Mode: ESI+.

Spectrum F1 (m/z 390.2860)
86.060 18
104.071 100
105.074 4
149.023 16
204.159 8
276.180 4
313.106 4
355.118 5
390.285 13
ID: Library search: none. Formula candidates: C20H40NO6+ (score 0.76, explains 84%). The first would be C20H39NO6 as [M+H]+. Assuming C20H40NO6+: assigned ions: 204.159 C10H22NO3+, 149.023 C8H5O3+, 104.071 C4H10NO2+, 86.060 C4H8NO+. tR 3.0 min.

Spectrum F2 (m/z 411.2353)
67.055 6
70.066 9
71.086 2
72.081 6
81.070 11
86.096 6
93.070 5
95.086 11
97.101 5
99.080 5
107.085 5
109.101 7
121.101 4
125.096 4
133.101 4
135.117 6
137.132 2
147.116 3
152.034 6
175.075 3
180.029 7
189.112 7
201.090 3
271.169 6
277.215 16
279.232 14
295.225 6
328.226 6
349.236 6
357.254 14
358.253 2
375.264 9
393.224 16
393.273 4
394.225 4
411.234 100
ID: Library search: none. Formula: undetermined. Mass differences fit H2O to 393.224. Low-mass fragments fit 137.132 C10H17+, 135.117 C10H15+, 133.101 C10H13+, 109.101 C8H13+, 107.085 C8H11+, 97.101 C7H13+, 95.086 C7H11+, 93.070 C7H9+, 86.096 C5H12N+, 81.070 C6H9+, 72.081 C4H10N+, 71.086 C5H11+, 70.066 C4H8N+, 67.055 C5H7+. tR 3.2 min.

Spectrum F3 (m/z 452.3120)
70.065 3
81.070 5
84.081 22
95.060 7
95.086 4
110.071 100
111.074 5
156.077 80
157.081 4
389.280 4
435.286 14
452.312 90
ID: Best ion formula, uncertain: C24H42N3O5+. A better scan would help confirm this. tR 3.2 min.
Peak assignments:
452.312: precursor
435.286: C24H39N2O5+ (NH3 lost)
389.280: C23H37N2O3+ (CH5NO2 lost)
156.077: C6H10N3O2+
110.071: C5H8N3+
95.060: C5H7N2+
84.081: C5H10N+
81.070: C6H9+

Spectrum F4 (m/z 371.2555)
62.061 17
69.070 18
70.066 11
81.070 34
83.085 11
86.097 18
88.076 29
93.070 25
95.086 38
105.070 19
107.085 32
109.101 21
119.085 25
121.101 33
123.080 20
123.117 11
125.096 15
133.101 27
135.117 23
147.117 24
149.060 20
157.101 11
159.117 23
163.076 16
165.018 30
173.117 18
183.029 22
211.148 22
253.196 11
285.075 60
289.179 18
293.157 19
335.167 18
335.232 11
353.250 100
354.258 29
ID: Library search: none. Formula: undetermined. Low-mass fragments fit 159.117 C12H15+, 157.101 C12H13+, 147.117 C11H15+, 135.117 C10H15+, 133.101 C10H13+, 123.117 C9H15+, 119.085 C9H11+, 109.101 C8H13+, 107.085 C8H11+, 105.070 C8H9+, 95.086 C7H11+, 93.070 C7H9+, 88.076 C4H10NO+, 86.097 C5H12N+, 83.085 C6H11+, 81.070 C6H9+, 70.066 C4H8N+, 69.070 C5H9+, 62.061 C2H8NO+. tR 3.3 min.

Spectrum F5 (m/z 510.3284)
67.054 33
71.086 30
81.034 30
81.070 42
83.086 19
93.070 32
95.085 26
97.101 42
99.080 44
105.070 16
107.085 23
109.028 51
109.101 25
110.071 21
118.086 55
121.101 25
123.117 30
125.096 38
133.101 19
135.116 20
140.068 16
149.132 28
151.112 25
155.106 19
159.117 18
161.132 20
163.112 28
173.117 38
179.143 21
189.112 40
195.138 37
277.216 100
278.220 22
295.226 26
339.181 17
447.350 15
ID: Best ion formula, uncertain: C24H48NO10+. A better scan would help confirm this. tR 3.3 min.
Peak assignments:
277.216: C18H29O2+
195.138: C12H19O2+
189.112: C9H17O4+
179.143: C12H19O+
173.117: C9H17O3+
163.112: C11H15O+
161.132: C12H17+
159.117: C12H15+
155.106: C9H15O2+
151.112: C10H15O+
149.132: C11H17+
135.116: C10H15+
133.101: C10H13+
125.096: C8H13O+
123.117: C9H15+
109.101: C8H13+
109.028: C6H5O2+
107.085: C8H11+
105.070: C8H9+
99.080: C6H11O+
97.101: C7H13+
95.085: C7H11+
93.070: C7H9+
83.086: C6H11+
81.070: C6H9+
81.034: C5H5O+
71.086: C5H11+
67.054: C5H7+

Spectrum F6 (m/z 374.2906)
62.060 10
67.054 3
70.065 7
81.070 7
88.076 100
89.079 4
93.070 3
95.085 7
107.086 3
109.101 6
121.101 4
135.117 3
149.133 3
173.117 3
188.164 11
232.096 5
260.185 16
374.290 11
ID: Likely formula C20H39NO5 ([M+H]+, ion C20H40NO5+). A better scan would help confirm this. tR 3.4 min.
Peak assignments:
374.290: precursor
260.185: C13H26NO4+
188.164: C10H22NO2+
109.101: C8H13+
95.085: C7H11+
88.076: C4H10NO+
81.070: C6H9+
70.065: C4H8N+
62.060: C2H8NO+

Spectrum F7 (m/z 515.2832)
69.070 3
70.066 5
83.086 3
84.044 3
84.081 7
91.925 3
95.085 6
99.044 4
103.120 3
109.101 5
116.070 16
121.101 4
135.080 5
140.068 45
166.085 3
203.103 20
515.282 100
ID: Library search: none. Formula: undetermined. Low-mass fragments fit 116.070 C5H10NO2+, 109.101 C8H13+, 95.085 C7H11+, 84.081 C5H10N+, 84.044 C4H6NO+, 83.086 C6H11+, 70.066 C4H8N+, 69.070 C5H9+. tR 3.4 min.

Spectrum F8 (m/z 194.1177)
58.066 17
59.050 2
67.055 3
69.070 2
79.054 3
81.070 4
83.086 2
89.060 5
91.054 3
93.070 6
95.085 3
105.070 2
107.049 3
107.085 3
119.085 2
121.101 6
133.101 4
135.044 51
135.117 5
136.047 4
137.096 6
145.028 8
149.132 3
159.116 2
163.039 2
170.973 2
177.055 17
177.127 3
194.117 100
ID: Best ion formula, uncertain: C11H16NO2+. tR 3.4 min.
Ranked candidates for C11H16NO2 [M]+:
(4-carboxyphenyl)methyl-trimethylazanium, C[N+](C)(C)Cc1ccc(C(=O)O)cc1 0.16
none of these 0.84
Peak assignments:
194.117: precursor
137.096: C9H13O+ (C2H3NO lost)
135.117: C10H15+ (CHNO2 lost)
135.044: C8H7O2+ (C3H9N lost)
133.101: C10H13+ (CH3NO2 lost)
107.085: C8H11+ (C3H5NO2 lost)
107.049: C7H7O+ (C4H9NO lost)
105.070: C8H9+ (C3H7NO2 lost)
95.085: C7H11+ (C4H5NO2 lost)
93.070: C7H9+
91.054: C7H7+
81.070: C6H9+
79.054: C6H7+
67.055: C5H7+
59.050: C3H7O+
58.066: C3H8N+

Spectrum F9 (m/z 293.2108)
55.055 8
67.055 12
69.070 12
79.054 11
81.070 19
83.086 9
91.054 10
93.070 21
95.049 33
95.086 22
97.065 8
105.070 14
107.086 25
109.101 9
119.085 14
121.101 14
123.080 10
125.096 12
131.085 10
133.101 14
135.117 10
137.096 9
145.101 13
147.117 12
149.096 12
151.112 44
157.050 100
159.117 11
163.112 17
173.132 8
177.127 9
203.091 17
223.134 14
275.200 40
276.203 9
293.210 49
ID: Likely formula C18H28O3 ([M+H]+, ion C18H29O3+). A better scan would help confirm this. tR 3.4 min.
Peak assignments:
293.210: precursor
275.200: C18H27O2+ (H2O lost)
223.134: C13H19O3+ (C5H10 lost)
177.127: C12H17O+
173.132: C13H17+
163.112: C11H15O+
159.117: C12H15+
151.112: C10H15O+
149.096: C10H13O+
147.117: C11H15+
145.101: C11H13+
137.096: C9H13O+
135.117: C10H15+
133.101: C10H13+
131.085: C10H11+
125.096: C8H13O+
123.080: C8H11O+
119.085: C9H11+
109.101: C8H13+
107.086: C8H11+
105.070: C8H9+
97.065: C6H9O+
95.086: C7H11+
95.049: C6H7O+
93.070: C7H9+
91.054: C7H7+
83.086: C6H11+
81.070: C6H9+
79.054: C6H7+
69.070: C5H9+
67.055: C5H7+
55.055: C4H7+

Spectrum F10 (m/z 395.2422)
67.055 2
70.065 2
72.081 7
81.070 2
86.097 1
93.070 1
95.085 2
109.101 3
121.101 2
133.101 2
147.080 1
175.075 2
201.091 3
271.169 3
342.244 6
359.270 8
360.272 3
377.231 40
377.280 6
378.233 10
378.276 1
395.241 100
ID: Likely formula C20H36O6 ([M+Na]+, ion C20H36NaO6+). A better scan would help confirm this. tR 3.5 min.
Peak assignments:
395.241: precursor
377.231: C20H34NaO5+ (H2O lost)
271.169: C18H23O2+
201.091: C13H13O2+
175.075: C11H11O2+
133.101: C10H13+
109.101: C8H13+
95.085: C7H11+
81.070: C6H9+
67.055: C5H7+

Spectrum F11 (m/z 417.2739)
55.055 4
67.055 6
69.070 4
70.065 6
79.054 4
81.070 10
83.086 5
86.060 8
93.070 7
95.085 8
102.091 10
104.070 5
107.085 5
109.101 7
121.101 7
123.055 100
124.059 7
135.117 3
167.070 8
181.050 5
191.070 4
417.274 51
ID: Best ion formula, uncertain: C22H38N2NaO4+. Another ion of the same compound would help confirm this. tR 3.5 min.
Peak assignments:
417.274: precursor
181.050: C9H9O4+
167.070: C9H11O3+
123.055: C6H7N2O+
109.101: C8H13+
107.085: C8H11+
104.070: C4H10NO2+
102.091: C5H12NO+
95.085: C7H11+
93.070: C7H9+
86.060: C4H8NO+
83.086: C6H11+
81.070: C6H9+
70.065: C4H8N+
69.070: C5H9+
67.055: C5H7+
55.055: C4H7+

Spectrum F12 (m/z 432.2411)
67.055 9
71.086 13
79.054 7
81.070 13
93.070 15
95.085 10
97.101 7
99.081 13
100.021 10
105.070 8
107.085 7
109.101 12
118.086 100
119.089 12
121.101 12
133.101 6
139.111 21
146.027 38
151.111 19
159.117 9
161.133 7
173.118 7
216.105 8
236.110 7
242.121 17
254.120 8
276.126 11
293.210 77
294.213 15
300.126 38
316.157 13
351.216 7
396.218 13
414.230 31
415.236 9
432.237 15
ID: Best ion formula, uncertain: C21H38NO6S+. A better scan would help confirm this. tR 3.6 min.
Peak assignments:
432.237: precursor
414.230: C21H36NO5S+ (H2O lost)
396.218: C21H34NO4S+ (2 H2O lost)
351.216: C20H31O5+ (CH7NOS lost)
316.157: C15H26NO4S+
300.126: C14H22NO4S+
293.210: C18H29O3+
276.126: C12H22NO4S+
254.120: C13H20NO2S+
242.121: C12H20NO2S+
236.110: C13H18NOS+
216.105: C10H18NO2S+
173.118: C9H17O3+
161.133: C12H17+
159.117: C12H15+
151.111: C10H15O+
146.027: C5H8NO2S+
139.111: C9H15O+
133.101: C10H13+
118.086: C5H12NO2+
109.101: C8H13+
107.085: C8H11+
105.070: C8H9+
100.021: C4H6NS+
99.081: C6H11O+
97.101: C7H13+
95.085: C7H11+
93.070: C7H9+
81.070: C6H9+
79.054: C6H7+
71.086: C5H11+
67.055: C5H7+

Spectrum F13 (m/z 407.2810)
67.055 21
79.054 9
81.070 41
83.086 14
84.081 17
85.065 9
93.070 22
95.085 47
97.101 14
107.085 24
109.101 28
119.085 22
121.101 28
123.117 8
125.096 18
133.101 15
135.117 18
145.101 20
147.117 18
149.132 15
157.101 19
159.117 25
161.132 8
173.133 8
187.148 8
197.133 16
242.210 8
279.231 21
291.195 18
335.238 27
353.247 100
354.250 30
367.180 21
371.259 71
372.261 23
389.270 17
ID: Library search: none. Formula: undetermined. Mass differences fit H2O to 389.270, 2 H2O to 371.259. Low-mass fragments fit 173.133 C13H17+, 161.132 C12H17+, 159.117 C12H15+, 157.101 C12H13+, 149.132 C11H17+, 147.117 C11H15+, 145.101 C11H13+, 135.117 C10H15+, 133.101 C10H13+, 123.117 C9H15+, 119.085 C9H11+, 109.101 C8H13+, 107.085 C8H11+, 97.101 C7H13+, 95.085 C7H11+, 93.070 C7H9+, 84.081 C5H10N+, 83.086 C6H11+, 81.070 C6H9+, 79.054 C6H7+, 67.055 C5H7+. tR 3.6 min.

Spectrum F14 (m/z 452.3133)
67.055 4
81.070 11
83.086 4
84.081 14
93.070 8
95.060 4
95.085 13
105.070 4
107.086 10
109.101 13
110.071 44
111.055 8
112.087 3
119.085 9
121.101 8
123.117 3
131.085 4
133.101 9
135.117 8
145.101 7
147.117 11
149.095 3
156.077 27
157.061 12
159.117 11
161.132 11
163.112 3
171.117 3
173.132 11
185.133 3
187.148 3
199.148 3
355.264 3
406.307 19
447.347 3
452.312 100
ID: Best ion formula, uncertain: C24H42N3O5+. A better scan would help confirm this. tR 3.6 min.
Peak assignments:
452.312: precursor
406.307: C23H40N3O3+ (CH2O2 lost)
199.148: C15H19+
187.148: C14H19+
185.133: C14H17+
173.132: C13H17+
171.117: C13H15+
163.112: C11H15O+
161.132: C12H17+
159.117: C12H15+
157.061: C6H9N2O3+
156.077: C6H10N3O2+
149.095: C10H13O+
147.117: C11H15+
145.101: C11H13+
135.117: C10H15+
133.101: C10H13+
131.085: C10H11+
123.117: C9H15+
119.085: C9H11+
112.087: C5H10N3+
111.055: C5H7N2O+
110.071: C5H8N3+
109.101: C8H13+
107.086: C8H11+
105.070: C8H9+
95.085: C7H11+
95.060: C5H7N2+
93.070: C7H9+
84.081: C5H10N+
83.086: C6H11+
81.070: C6H9+
67.055: C5H7+

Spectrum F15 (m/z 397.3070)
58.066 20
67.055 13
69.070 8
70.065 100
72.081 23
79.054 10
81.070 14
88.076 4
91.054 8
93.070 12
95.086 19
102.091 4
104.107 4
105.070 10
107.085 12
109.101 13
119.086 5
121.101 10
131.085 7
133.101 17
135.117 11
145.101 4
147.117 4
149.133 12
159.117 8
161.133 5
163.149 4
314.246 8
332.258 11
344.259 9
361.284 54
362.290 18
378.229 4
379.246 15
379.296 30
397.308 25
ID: Likely formula C22H40N2O4 ([M+H]+, ion C22H41N2O4+). tR 3.6 min.
Peak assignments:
397.308: precursor
379.296: C22H39N2O3+ (H2O lost)
361.284: C22H37N2O2+ (2 H2O lost)
344.259: C22H34NO2+ (2 H2O + NH3 lost)
332.258: C21H34NO2+ (CH7NO2 lost)
314.246: C21H32NO+ (CH9NO3 lost)
163.149: C12H19+
161.133: C12H17+
159.117: C12H15+
149.133: C11H17+
147.117: C11H15+
145.101: C11H13+
135.117: C10H15+
133.101: C10H13+
131.085: C10H11+
119.086: C9H11+
109.101: C8H13+
107.085: C8H11+
105.070: C8H9+
104.107: C5H14NO+
95.086: C7H11+
93.070: C7H9+
91.054: C7H7+
81.070: C6H9+
79.054: C6H7+
72.081: C4H10N+
70.065: C4H8N+
69.070: C5H9+
67.055: C5H7+
58.066: C3H8N+

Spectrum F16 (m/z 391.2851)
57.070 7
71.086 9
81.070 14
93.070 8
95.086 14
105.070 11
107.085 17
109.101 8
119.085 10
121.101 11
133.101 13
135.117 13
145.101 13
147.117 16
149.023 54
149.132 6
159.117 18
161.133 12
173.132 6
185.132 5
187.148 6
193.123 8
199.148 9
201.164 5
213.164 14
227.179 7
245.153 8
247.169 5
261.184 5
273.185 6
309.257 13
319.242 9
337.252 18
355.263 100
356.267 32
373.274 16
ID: [M+H]+ of C24H38O4; probably 12-Ketolithocholic acid, CC(CCC(=O)O)C1CCC2C3CCC4CC(O)CCC4(C)C3CC(=O)C12C or a near isomer. Class: Steroids and steroid derivatives. tR 3.7 min.
Ranked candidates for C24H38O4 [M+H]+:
12-Ketolithocholic acid, CC(CCC(=O)O)C1CCC2C3CCC4CC(O)CCC4(C)C3CC(=O)C12C 0.28
3beta-Hydroxy-11-oxo-5beta-cholan-24-oic Acid, CC(CCC(=O)O)C1CCC2C3CCC4CC(O)CCC4(C)C3C(=O)CC12C 0.12
3alpha,7beta-Dihydroxy-5beta-chol-22-en-24-oic Acid, CC(C=CC(=O)O)C1CCC2C3C(O)CC4CC(O)CCC4(C)C3CCC12C 0.06
7beta-Hydroxy-12-oxo-5beta-cholan-24-oic Acid, CC(CCC(=O)O)C1CCC2C3C(O)CC4CCCCC4(C)C3CC(=O)C12C 0.05
none of these 0.49
Peak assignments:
373.274: C24H37O3+ (H2O lost)
355.263: C24H35O2+ (2 H2O lost)
337.252: C24H33O+ (3 H2O lost)
319.242: C24H31+ (H8O4 lost)
309.257: C23H33+ (CH6O4 lost)
273.185: C18H25O2+
261.184: C17H25O2+
247.169: C16H23O2+
245.153: C16H21O2+
227.179: C17H23+
213.164: C16H21+
201.164: C15H21+
199.148: C15H19+
193.123: C12H17O2+
187.148: C14H19+
185.132: C14H17+
173.132: C13H17+
161.133: C12H17+
159.117: C12H15+
149.132: C11H17+
149.023: C8H5O3+
147.117: C11H15+
145.101: C11H13+
135.117: C10H15+
133.101: C10H13+
119.085: C9H11+
109.101: C8H13+
107.085: C8H11+
105.070: C8H9+
95.086: C7H11+
93.070: C7H9+
81.070: C6H9+
71.086: C5H11+
57.070: C4H9+

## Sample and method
Organism or sample type: Mus musculus
MS platform: Q Exactive
Strain: C57BL/6N
Method: C18 UHPLC, Q Exactive, positive mode
Material: feces
Project: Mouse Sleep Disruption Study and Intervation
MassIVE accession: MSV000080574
